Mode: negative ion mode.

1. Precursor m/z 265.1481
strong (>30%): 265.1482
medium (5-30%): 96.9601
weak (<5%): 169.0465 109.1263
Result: Ion formula probably C12H25O4S-. Estimated probability 0.55.
Peak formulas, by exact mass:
- 96.9601 HO4S-
- 265.1482 C12H25O4S- precursor
Chance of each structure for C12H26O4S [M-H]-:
- Dodecyl sulfate, CCCCCCCCCCCCOS(=O)(=O)O: 0.30
- other: 0.70

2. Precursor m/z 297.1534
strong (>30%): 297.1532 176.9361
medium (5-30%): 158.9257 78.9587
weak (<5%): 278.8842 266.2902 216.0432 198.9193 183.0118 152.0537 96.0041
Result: Reads as inorganic or metal-containing ion. Estimated probability 0.80.

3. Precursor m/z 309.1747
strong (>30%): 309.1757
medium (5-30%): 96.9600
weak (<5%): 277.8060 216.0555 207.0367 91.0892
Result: Formula candidates: C14H29O5S- (score 0.10, explains 36%).

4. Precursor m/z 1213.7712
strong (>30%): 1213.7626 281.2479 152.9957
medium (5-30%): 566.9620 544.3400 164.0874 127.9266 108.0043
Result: Ion formula probably C65H115O16P2-. Class: Glycerophospholipids. Estimated probability 0.84.
Peak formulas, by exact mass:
- 152.9957 C3H6O5P-
- 281.2479 C18H33O2-
- 1213.7626 C65H115O16P2- precursor
Chance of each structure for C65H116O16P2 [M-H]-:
- CCC=CCC=CCC=CCC=CCC=CCCCC(=O)OCC(O)COP(=O)(O)OCC(O)COP(=O)(O)OCC(COC(=O)CCCCCCCC=CCCCCCCCC)OC(=O)CCCCCCCCCCCCCCCCC: 0.12
- CCC=CCC=CCC=CCC=CCCCCCCC(=O)OCC(O)COP(=O)(O)OCC(O)COP(=O)(O)OCC(COC(=O)CCCCCCCC=CCCCCCCCC)OC(=O)CCCCCCCC=CCCCCCCCC: 0.04
- CCC=CCC=CCC=CCC=CCC=CCCCCCCCC(=O)OCC(O)COP(=O)(O)OCC(O)COP(=O)(O)OCC(COC(=O)CCCCCCCC=CCCCCCCCC)OC(=O)CCCCCCCCCCCCC: 0.03
- other: 0.81

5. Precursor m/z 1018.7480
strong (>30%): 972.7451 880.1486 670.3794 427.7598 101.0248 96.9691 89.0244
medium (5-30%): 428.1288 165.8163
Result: Unknown.

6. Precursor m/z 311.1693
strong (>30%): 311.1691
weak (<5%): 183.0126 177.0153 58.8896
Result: Likely C11-LAS, CCCCCCC(CCCC)c1ccc(S(=O)(=O)O)cc1 or a close isomer (C17H28O3S, [M-H]-). Estimated probability 0.74.
Peak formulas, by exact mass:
- 183.0126 C8H7O3S-
- 311.1691 C17H27O3S- precursor
Chance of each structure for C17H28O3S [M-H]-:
- C11-LAS, CCCCCCC(CCCC)c1ccc(S(=O)(=O)O)cc1: 0.35
- 4-undecan-3-ylbenzenesulfonic acid, CCCCCCCCC(CC)c1ccc(S(=O)(=O)O)cc1: 0.12
- 4-undecylbenzenesulfonic acid, CCCCCCCCCCCc1ccc(S(=O)(=O)O)cc1: 0.05
- other: 0.48

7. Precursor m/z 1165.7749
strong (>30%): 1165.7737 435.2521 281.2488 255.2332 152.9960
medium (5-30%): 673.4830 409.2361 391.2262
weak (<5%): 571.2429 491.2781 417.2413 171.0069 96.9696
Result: C61H115O16P2-; most likely C61H116O16P2 as [M-H]-. No structure assigned. Class: Glycerophospholipids. Estimated probability 0.93.
Peak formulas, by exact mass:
- 152.9960 C3H6O5P-
- 255.2332 C16H31O2-
- 281.2488 C18H33O2-
- 391.2262 C19H36O6P-
- 409.2361 C19H38O7P-
- 417.2413 C21H38O6P-
- 435.2521 C21H40O7P-
- 673.4830 C37H70O8P-
- 1165.7737 C61H115O16P2- precursor
Chance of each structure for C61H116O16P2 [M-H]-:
- CCCCCCCCC=CCCCCCCCC(=O)OCC(O)COP(=O)(O)OCC(O)COP(=O)(O)OCC(COC(=O)CCCCCCCCCCCCCCC)OC(=O)CCCCCCCC=CCCCCCCCC: 0.08
- CCCCCCCCC=CCCCCCCCC(=O)OCC(O)COP(=O)(O)OCC(O)COP(=O)(O)OCC(COC(=O)CCCCCCCC=CCCCCCCCC)OC(=O)CCCCCCCCCCCCCCC: 0.05
- other: 0.87

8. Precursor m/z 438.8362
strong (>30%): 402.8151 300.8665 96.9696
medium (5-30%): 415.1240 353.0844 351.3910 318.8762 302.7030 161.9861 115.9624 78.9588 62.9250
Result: Reads as inorganic or metal-containing ion. Estimated probability 0.80.

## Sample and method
Organism: Homo sapiens
MS platform: Thermo Q Exactive Orbitrap
Study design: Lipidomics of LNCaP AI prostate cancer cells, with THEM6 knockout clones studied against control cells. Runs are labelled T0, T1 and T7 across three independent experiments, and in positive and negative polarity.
This injection: material: LNCaP AI cells; strain: LNCaP AI; method: negative polarity, reversed-phase C18; extract: butanol-methanol (1:1); chromatography: Reversed phase; Acquity CSH C18 (100 x 2.1mm, 1.7um)
Project: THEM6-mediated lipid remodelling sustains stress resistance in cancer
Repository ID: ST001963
